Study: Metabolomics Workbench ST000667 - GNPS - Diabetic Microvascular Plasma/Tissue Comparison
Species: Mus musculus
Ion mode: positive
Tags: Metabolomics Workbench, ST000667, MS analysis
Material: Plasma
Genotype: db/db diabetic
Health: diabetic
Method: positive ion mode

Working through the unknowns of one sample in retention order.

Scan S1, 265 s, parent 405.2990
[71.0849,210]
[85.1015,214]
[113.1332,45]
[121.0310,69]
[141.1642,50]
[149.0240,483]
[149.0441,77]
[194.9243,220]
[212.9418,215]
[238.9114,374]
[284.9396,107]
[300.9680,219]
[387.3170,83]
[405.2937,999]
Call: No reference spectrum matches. Formula: undetermined. Low-mass fragments fit 141.1642 C10H21+, 113.1332 C8H17+, 85.1015 C6H13+, 71.0849 C5H11+.

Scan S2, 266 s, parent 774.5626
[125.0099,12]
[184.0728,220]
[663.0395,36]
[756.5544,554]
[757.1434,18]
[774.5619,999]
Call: Probably PC 34:2;O, C42H80NO9P, as [M+H]+.
Annotated peaks: 184.0728: C5H15NO4P+; 756.5544: C42H79NO8P+ (loss of H2O); 774.5619: C42H81NO9P+ precursor

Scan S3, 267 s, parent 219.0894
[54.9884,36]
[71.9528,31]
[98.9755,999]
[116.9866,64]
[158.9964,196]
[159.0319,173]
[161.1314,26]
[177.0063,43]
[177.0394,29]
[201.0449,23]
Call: Likely metal adduct ion.

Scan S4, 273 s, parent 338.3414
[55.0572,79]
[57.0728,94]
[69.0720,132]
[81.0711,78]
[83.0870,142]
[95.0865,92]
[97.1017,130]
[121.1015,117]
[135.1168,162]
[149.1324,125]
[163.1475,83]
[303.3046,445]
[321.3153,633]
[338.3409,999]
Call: Tentatively the lipid FA 22:1 amide (C22H43NO, [M+H]+).
Annotated peaks: 95.0865: C7H11+; 97.1017: C7H13+; 121.1015: C9H13+; 135.1168: C10H15+; 149.1324: C11H17+; 163.1475: C12H19+; 303.3046: C22H39+ (loss of H2O + NH3); 321.3153: C22H41O+ (loss of NH3); 338.3409: C22H44NO+ precursor

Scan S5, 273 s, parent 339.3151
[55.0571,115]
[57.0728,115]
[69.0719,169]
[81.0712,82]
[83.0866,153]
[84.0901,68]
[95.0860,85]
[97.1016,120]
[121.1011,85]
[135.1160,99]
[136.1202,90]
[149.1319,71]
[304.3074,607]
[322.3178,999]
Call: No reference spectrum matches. Formula: undetermined. Low-mass fragments fit 121.1011 C9H13+, 97.1016 C7H13+, 95.0860 C7H11+, 83.0866 C6H11+.

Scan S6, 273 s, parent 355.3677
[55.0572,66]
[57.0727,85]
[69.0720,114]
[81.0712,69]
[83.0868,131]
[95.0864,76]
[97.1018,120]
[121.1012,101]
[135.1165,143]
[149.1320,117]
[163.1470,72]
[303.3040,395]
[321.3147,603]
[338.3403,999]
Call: Tentative composition C22H47N2O+.
Annotated peaks: 95.0864: C7H11+; 97.1018: C7H13+; 121.1012: C9H13+; 135.1165: C10H15+; 149.1320: C11H17+; 338.3403: C22H44NO+ (loss of NH3)

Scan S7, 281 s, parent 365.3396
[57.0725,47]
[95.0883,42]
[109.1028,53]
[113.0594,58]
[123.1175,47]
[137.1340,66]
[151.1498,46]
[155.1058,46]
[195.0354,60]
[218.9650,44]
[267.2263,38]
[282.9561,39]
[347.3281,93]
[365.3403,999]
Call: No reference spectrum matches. Formula: undetermined. Low-mass fragments fit 123.1175 C9H15+.

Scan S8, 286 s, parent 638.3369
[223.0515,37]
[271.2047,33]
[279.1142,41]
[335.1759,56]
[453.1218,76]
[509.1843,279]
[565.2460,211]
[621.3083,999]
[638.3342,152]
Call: Tentative composition C33H54NO7P2+.
Candidates for C33H50O7P2 [M+NH4]+, with the chance of each: CC(C)(C)c1ccc(OP2OCC3(CO2)COP(=O)(Oc2ccc(C(C)(C)C)cc2C(C)(C)C)OC3)c(C(C)(C)C)c1 (39%); other (61%)
Annotated peaks: 279.1142: C15H20O3P+; 453.1218: C21H27O7P2+; 509.1843: C25H35O7P2+; 565.2460: C29H43O7P2+ (loss of C4H11N); 621.3083: C33H51O7P2+ (loss of NH3); 638.3342: C33H54NO7P2+ precursor

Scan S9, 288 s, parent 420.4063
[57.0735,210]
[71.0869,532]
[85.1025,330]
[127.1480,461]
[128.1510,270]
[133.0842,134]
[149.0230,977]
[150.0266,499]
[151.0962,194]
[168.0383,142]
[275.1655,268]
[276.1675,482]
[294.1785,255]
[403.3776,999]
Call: Likely formula C24H50O4 ([M+NH4]+, ion C24H54NO4+).

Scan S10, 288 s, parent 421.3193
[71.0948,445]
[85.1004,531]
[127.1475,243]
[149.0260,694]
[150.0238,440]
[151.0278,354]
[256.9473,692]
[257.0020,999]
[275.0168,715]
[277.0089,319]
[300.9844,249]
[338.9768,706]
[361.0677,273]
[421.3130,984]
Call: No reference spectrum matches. Formula: undetermined. Low-mass fragments fit 127.1475 C9H19+, 85.1004 C6H13+.

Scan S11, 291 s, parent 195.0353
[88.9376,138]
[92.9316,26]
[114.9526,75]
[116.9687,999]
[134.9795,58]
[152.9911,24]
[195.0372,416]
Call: Likely inorganic or metal-containing ion.

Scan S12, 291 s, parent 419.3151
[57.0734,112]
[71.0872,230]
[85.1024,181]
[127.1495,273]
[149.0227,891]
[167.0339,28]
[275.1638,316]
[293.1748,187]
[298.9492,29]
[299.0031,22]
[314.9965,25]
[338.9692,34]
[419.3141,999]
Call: Likely formula C26H42O4 ([M+H]+, ion C26H43O4+). Class: Benzene and substituted derivatives. A better scan would help confirm this.
Candidates for C26H42O4 [M+H]+, with the chance of each: Diisononyl phthalate, CC(C)CCCCCCOC(=O)c1ccccc1C(=O)OCCCCCCC(C)C (10%); Bis(3,5,5-trimethylhexyl) phthalate, CC(CCOC(=O)c1ccccc1C(=O)OCCC(C)CC(C)(C)C)CC(C)(C)C (10%); Dinonyl phthalate, CCCCCCCCCOC(=O)c1ccccc1C(=O)OCCCCCCCCC (6%); other (74%)
Annotated peaks: 149.0227: C8H5O3+; 275.1638: C17H23O3+; 293.1748: C17H25O4+; 419.3141: C26H43O4+ precursor

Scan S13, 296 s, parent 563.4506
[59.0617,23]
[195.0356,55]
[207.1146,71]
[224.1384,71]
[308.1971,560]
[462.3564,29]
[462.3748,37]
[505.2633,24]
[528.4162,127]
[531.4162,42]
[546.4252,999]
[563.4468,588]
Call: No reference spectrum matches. Ranked ion formulas (unconfirmed): C32H59N4O4+ (score 0.67, explains 75%). Top candidate: [M+NH4]+ of C32H55N3O4. Assuming C32H59N4O4+: main product ions: 546.4252 C32H56N3O4+, 528.4162 C32H54N3O3+, 308.1971 C16H26N3O3+, 224.1384 C11H18N3O2+. Mass differences fit NH3 to 546.4252, H2O + NH3 to 528.4162.

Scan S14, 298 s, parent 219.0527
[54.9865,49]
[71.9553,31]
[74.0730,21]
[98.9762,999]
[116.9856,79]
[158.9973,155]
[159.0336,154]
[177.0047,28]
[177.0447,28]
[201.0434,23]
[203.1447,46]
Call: Likely metal adduct ion.

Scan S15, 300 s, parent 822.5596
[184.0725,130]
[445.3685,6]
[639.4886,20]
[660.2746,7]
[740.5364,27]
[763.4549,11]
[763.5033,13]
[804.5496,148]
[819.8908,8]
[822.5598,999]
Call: Probably PC 38:6;O, C46H80NO9P, as [M+H]+.
Annotated peaks: 184.0725: C5H15NO4P+; 639.4886: C41H68O3P+; 740.5364: C45H75NO5P+ (loss of CH6O4); 804.5496: C46H79NO8P+ (loss of H2O); 822.5598: C46H81NO9P+ precursor

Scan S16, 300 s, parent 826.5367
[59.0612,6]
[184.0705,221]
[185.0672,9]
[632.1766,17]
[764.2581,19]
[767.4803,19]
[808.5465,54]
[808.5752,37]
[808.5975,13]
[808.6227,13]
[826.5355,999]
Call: Tentative composition C48H77NO8P+. The call may need more than this one scan.

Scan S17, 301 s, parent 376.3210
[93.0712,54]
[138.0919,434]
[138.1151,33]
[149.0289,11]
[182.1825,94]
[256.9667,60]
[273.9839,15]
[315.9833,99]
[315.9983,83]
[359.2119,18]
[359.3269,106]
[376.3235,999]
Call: Tentative composition C24H42NO2+.

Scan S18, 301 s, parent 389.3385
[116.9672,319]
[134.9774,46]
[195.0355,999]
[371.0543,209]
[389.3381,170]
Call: The ion is C24H46NaO2+. Another ion of the same compound would help confirm this. Some main peaks are unassigned, so the spectrum may be mixed.

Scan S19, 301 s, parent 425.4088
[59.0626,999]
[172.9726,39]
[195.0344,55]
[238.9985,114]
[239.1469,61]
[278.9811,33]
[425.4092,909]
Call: The ion is C26H53N2O2+. Another ion of the same compound would help confirm this.

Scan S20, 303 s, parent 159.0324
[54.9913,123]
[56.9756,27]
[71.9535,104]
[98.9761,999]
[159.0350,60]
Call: Likely inorganic or metal-containing ion.

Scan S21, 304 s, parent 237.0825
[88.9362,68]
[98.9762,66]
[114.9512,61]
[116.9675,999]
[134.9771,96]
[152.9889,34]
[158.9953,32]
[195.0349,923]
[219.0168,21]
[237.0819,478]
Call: Reads as calcium adduct ion (CaC8H21O3S+).

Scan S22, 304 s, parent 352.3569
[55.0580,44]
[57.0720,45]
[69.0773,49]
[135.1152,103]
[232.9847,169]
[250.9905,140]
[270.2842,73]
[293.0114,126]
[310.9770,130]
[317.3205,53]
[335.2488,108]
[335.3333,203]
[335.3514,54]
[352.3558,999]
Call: Tentative composition C23H46NO+.

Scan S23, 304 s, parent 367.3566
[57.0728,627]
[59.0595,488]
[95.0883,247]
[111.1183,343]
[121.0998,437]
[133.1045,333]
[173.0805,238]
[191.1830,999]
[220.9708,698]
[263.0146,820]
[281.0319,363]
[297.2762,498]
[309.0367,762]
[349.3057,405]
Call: Tentative composition C24H47O2+.

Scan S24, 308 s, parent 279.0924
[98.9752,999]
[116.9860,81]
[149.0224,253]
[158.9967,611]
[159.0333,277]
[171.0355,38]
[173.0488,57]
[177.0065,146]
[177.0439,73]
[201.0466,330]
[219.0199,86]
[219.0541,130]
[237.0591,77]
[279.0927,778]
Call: The ion is C18H16OP+. Some main peaks are unassigned, so the spectrum may be mixed.

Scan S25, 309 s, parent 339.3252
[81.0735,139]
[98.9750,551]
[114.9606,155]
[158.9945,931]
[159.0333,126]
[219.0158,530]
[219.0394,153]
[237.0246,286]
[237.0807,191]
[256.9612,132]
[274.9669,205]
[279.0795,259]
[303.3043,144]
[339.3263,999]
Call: Tentative composition C22H43O2+. Some main peaks are unassigned, so the spectrum may be mixed.

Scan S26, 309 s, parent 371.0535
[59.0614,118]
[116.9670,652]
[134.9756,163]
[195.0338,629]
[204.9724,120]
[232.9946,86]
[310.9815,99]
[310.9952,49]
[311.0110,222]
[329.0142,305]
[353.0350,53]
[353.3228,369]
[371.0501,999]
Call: Likely metal adduct ion. A better scan would help confirm this.

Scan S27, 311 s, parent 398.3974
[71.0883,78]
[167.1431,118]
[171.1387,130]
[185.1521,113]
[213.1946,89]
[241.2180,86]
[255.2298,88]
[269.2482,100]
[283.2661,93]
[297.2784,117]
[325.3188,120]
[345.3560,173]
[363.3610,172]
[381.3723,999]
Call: Tentative composition C25H52NO2+.
Candidates for C25H48O2 [M+NH4]+, with the chance of each: 16-(2-hexylcyclopropyl)hexadecanoic acid, CCCCCCC1CC1CCCCCCCCCCCCCCCC(=O)O (25%); other (75%)
Annotated peaks: 167.1431: C11H19O+; 171.1387: C10H19O2+; 269.2482: C17H33O2+; 297.2784: C19H37O2+; 363.3610: C25H47O+ (loss of H2O + NH3); 381.3723: C25H49O2+ (loss of NH3)

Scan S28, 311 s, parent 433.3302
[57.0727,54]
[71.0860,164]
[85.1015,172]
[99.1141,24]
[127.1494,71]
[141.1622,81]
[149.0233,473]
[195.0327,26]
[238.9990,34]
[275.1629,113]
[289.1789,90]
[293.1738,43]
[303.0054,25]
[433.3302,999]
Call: Likely formula C27H44O4 ([M+H]+, ion C27H45O4+).
Candidates for C27H44O4 [M+H]+, with the chance of each: 2-O-decyl 1-O-nonyl benzene-1,2-dicarboxylate, CCCCCCCCCCOC(=O)c1ccccc1C(=O)OCCCCCCCCC (30%); CC(C)CCCCCCCOC(=O)c1ccccc1C(=O)OCCCCCCC(C)C (3%); CC(CCCOC(=O)c1ccccc1C(=O)OCCC(C)CC(C)(C)C)CC(C)(C)C (in silico) (3%); other (64%)
Annotated peaks: 71.0860: C5H11+; 85.1015: C6H13+; 149.0233: C8H5O3+; 275.1629: C17H23O3+; 289.1789: C18H25O3+; 293.1738: C17H25O4+; 433.3302: C27H45O4+ precursor

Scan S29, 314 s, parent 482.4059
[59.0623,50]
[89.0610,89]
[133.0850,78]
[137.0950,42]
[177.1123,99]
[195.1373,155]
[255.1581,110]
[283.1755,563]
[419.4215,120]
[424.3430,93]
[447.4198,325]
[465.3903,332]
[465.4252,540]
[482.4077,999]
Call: Tentative composition C25H56NO7+. A better scan would help confirm this.
